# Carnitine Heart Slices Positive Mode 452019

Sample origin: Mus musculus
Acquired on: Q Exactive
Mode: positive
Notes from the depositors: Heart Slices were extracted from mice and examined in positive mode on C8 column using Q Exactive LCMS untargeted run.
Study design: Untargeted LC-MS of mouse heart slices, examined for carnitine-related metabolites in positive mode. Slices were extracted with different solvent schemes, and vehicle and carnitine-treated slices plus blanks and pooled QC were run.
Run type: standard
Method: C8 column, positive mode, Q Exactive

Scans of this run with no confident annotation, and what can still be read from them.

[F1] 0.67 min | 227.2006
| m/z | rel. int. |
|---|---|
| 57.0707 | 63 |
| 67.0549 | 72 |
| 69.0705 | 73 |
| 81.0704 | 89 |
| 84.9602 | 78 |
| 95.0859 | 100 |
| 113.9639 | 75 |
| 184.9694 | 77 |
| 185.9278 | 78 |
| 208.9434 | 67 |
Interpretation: Likely formula C14H26O2 ([M+H]+, ion C14H27O2+).

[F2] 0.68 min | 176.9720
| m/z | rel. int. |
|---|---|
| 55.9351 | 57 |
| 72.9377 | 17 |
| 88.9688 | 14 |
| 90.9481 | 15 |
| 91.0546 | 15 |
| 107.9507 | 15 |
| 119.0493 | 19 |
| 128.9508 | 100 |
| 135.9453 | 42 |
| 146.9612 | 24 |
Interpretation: Reads as inorganic or metal-containing ion. Confidence 0.80.

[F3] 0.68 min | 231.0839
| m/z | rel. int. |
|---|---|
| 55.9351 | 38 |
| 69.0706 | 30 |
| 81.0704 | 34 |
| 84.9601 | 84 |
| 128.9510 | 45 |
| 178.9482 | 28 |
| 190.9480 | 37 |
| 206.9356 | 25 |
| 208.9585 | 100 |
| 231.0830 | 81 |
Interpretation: Best ion formula, uncertain: C8H16NaO6+. The call may need more than this one scan. Some main peaks are unassigned, so the spectrum may be mixed.

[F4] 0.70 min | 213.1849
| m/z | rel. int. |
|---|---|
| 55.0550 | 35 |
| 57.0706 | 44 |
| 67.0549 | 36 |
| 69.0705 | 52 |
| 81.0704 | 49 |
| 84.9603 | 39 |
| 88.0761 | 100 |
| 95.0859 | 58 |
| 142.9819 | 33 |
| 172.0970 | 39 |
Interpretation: Fragments with one fitting formula: 95.0859 C7H11+, 81.0704 C6H9+.

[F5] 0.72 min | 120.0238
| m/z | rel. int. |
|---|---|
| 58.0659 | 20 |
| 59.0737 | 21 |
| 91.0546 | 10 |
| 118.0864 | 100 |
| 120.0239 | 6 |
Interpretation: No confident match or formula.

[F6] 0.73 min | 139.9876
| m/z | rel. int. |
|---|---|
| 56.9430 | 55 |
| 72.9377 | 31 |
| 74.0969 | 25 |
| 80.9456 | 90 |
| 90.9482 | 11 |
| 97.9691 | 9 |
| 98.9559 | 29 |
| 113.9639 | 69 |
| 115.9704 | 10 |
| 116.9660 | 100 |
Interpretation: Reads as inorganic or metal-containing ion. Confidence 0.80.

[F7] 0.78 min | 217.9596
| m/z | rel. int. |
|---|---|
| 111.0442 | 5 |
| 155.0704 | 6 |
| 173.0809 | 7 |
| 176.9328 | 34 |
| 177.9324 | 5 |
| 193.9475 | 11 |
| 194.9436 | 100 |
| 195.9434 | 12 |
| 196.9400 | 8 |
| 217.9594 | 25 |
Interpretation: Reads as inorganic or metal-containing ion. Confidence 0.80.

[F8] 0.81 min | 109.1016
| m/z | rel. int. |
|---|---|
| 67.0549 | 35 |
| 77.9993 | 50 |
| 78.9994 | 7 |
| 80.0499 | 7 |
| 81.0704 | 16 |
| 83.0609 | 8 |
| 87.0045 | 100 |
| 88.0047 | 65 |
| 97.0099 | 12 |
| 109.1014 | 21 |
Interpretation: Precursor loses C2H4 to 81.0704, C3H6 to 67.0549.

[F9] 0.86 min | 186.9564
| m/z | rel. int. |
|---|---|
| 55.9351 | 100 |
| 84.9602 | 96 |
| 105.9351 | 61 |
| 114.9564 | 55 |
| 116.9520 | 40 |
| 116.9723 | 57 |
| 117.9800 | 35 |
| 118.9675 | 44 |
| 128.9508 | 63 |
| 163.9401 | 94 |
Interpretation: Reads as inorganic or metal-containing ion. Confidence 0.80.

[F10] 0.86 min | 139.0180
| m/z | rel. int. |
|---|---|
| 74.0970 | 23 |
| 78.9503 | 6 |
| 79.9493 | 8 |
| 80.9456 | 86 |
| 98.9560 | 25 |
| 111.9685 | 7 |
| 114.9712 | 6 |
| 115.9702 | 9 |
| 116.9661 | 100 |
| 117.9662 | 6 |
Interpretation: Reads as inorganic or metal-containing ion. Confidence 0.80.

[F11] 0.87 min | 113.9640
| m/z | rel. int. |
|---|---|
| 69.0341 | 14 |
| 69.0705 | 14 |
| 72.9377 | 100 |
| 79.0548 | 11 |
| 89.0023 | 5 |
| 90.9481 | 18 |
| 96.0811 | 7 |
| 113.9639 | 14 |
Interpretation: Likely iron adduct ion: FeC2H4NO+. This scan alone may not settle the call. Confidence 0.95.

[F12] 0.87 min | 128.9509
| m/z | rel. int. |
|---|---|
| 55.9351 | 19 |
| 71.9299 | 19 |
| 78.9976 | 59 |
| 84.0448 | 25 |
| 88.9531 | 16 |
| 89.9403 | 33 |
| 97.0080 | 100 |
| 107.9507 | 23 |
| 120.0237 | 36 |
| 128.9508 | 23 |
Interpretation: Unassigned.

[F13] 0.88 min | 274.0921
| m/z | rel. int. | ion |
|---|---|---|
| 60.0450 | 27 | C2H6NO+ |
| 84.9601 | 67 |  |
| 121.0285 | 100 | C7H5O2+ |
| 151.0390 | 29 | C8H7O3+ |
| 167.0339 | 54 | C8H7O4+ |
| 179.0339 | 23 | C9H7O4+ (loss of C2H9NO3) |
| 197.0435 | 28 | C9H9O5+ (loss of C2H7NO2) |
| 232.9272 | 37 |  |
| 252.8715 | 38 |  |
| 274.0924 | 47 | C11H16NO7+ precursor |
Interpretation: Tentatively 5-N-Acetyl-2-deoxy-2,3-didehydro-neuraminic acid, CC(=O)NC1C(O)C=C(C(=O)O)OC1C(O)C(O)CO or a related isomer (C11H17NO8, [M+H-H2O]+). Confidence 0.51.
Chance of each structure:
- 0.41 5-N-Acetyl-2-deoxy-2,3-didehydro-neuraminic acid, CC(=O)NC1C(O)C=C(C(=O)O)OC1C(O)C(O)CO as [M+H-H2O]+
- 0.24 N-acetylneuraminate, CC(=O)NC1C(O)CC(O)(C(=O)O)OC1C(O)C(O)CO as [M+H-2H2O]+
- 0.07 CC(=O)NC1C2CC(O)(OC1C(O)C(O)CO)C(=O)O2 as [M+H-H2O]+
- 0.28 something else

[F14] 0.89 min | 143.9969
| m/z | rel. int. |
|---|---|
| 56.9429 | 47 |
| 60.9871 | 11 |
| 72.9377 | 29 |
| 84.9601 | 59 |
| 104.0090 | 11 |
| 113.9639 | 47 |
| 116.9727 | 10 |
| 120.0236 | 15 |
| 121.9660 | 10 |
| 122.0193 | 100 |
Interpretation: Reads as inorganic or metal-containing ion. This scan alone may not settle the call. Confidence 0.78.

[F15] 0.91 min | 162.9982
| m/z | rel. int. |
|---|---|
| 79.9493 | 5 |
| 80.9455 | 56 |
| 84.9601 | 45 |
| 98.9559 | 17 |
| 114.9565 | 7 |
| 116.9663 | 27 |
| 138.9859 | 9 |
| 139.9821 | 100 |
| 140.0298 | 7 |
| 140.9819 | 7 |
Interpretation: Reads as inorganic or metal-containing ion. Confidence 0.80.

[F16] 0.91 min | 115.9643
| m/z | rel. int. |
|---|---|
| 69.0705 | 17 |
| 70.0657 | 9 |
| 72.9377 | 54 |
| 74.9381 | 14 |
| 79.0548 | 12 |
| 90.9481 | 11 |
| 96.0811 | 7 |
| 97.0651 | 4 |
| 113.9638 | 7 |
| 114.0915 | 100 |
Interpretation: Unknown.

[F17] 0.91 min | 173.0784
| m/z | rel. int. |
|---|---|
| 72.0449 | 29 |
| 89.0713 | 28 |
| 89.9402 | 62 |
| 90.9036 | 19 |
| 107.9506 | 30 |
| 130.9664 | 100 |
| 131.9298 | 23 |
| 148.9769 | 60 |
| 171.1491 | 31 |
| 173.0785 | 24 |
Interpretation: Best ion formula, uncertain: C6H14NaO4+. The call may need more than this one scan. Some main peaks are unassigned, so the spectrum may be mixed.

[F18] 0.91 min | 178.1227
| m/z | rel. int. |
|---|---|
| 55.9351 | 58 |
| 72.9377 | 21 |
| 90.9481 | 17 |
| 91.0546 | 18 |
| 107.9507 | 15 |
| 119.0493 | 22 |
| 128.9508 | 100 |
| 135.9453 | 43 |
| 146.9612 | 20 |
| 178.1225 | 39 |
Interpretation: Best ion formula, uncertain: C11H16NO+. May be an in-source fragment. Some main peaks are unassigned, so the spectrum may be mixed.

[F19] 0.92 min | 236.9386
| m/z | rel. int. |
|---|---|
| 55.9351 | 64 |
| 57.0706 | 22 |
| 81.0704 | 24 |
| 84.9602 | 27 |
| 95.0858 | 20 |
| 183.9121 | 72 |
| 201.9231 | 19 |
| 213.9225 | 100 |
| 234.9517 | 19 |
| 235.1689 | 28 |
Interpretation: Reads as inorganic or metal-containing ion. This scan alone may not settle the call. Confidence 0.78.

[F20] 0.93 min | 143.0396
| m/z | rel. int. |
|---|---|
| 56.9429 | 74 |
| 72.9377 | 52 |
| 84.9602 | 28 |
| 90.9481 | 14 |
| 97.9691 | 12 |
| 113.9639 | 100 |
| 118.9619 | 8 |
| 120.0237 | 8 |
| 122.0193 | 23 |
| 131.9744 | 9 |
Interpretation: Reads as inorganic or metal-containing ion. This scan alone may not settle the call. Confidence 0.78.

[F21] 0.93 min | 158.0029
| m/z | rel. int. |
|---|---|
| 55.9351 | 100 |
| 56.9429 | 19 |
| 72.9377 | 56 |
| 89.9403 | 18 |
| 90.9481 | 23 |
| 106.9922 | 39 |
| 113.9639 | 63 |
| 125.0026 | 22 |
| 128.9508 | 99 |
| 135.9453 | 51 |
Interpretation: Reads as inorganic or metal-containing ion. Confidence 0.80.

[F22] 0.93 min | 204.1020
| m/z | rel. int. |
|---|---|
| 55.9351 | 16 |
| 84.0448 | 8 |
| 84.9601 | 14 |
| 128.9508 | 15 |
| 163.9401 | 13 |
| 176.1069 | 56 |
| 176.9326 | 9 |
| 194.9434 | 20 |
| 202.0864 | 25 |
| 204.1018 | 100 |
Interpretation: Best ion formula, uncertain: C12H14NO2+. This scan alone may not settle the call.

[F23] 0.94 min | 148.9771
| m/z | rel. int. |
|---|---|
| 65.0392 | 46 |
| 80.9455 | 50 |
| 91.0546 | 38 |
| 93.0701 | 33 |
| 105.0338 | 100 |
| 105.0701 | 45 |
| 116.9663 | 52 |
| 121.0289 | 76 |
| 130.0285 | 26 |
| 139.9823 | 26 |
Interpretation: No confident match or formula.

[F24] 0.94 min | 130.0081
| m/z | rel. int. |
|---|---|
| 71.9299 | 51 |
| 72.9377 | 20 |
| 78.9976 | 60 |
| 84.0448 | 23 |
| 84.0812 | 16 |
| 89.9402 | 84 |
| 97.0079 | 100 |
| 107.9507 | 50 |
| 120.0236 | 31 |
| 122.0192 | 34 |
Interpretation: Not annotated.

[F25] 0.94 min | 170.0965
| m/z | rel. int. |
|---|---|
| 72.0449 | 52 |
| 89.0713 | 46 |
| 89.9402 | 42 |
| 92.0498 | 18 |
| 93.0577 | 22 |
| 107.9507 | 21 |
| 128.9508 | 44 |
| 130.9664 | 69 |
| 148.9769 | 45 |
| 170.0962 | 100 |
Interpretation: Best ion formula, uncertain: C12H12N+. Some main peaks are unassigned, so the spectrum may be mixed.

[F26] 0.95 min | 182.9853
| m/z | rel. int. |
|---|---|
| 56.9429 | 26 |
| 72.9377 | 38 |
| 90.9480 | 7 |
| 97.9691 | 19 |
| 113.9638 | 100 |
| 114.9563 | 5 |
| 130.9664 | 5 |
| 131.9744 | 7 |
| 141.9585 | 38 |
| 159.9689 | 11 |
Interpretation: Reads as inorganic or metal-containing ion. Confidence 0.80.

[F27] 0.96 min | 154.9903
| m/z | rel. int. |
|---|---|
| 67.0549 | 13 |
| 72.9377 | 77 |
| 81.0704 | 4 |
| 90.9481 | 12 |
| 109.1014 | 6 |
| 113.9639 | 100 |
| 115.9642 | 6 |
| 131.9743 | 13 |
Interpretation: Likely iron adduct ion: FeC4H7N2O+. Confidence 0.94.

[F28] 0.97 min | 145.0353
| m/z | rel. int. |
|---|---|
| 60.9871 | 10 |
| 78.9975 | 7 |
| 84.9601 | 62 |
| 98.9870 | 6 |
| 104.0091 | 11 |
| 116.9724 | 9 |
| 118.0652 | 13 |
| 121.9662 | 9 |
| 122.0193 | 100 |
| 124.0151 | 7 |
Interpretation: Unassigned.

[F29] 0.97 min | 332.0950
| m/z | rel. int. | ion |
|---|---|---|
| 84.9602 | 26 |  |
| 95.0859 | 7 | C7H11+ |
| 121.0288 | 9 | C7H5O2+ |
| 135.0025 | 7 |  |
| 218.8685 | 13 |  |
| 274.0912 | 10 |  |
| 285.8520 | 11 |  |
| 308.8687 | 7 |  |
| 314.0845 | 67 | C11H17NNaO8+ (loss of H2O) |
| 332.0946 | 100 | C11H19NNaO9+ precursor |
Interpretation: Best ion formula, uncertain: C11H19NNaO9+. This scan alone may not settle the call. Confidence 0.74.

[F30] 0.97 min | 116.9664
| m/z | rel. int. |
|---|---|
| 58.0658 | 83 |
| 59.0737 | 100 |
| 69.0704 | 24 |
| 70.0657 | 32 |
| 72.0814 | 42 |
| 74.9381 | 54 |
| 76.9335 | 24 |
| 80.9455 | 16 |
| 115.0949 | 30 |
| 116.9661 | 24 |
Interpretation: Precursor loses 2 H2O to 80.9455.

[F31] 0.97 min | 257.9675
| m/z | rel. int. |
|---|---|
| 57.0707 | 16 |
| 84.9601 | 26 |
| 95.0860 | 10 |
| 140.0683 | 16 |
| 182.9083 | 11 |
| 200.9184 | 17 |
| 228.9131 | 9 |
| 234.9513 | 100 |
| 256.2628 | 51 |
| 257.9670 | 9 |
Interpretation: No confident match or formula.

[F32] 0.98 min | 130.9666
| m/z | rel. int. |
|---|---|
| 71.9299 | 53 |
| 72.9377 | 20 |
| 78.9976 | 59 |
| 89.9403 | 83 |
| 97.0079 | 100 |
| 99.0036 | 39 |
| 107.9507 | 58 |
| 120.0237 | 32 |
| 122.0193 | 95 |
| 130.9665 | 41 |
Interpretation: Likely iron adduct ion: FeC2H5NO2+. This scan alone may not settle the call. Confidence 0.95.

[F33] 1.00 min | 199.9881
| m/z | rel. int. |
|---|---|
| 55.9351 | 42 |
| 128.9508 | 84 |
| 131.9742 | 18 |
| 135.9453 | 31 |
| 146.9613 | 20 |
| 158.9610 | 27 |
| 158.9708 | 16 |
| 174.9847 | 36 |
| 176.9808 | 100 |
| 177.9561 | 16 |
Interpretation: Reads as inorganic or metal-containing ion. Confidence 0.80.

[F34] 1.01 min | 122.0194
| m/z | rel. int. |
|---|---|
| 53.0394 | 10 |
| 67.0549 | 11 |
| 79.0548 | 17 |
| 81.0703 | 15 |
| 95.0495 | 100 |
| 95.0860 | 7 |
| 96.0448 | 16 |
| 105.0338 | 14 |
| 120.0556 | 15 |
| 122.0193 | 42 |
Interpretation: Not annotated.
